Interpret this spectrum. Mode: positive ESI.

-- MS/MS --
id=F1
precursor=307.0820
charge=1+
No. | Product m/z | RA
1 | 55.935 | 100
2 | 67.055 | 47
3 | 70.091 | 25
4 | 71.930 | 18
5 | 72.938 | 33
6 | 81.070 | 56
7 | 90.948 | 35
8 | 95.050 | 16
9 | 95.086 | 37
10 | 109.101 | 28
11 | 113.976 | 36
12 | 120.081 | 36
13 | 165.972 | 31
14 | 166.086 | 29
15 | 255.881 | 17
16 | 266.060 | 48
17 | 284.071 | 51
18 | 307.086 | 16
Tentative composition C16H11N4O3+. The call may need more than this one scan. RT 6.2 min.

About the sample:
Source: Papio
Acquired on: Q Exactive
Preparation in this study: Baboon blood extracts; polar-C18 column, 12.5 min run, positive mode PRM on Q Exactive Plus.
Material: blood
Method: polar-C18, positive PRM, Q Exactive Plus
Study: Massive UTEP BB Pos PRM 04192019
Accession: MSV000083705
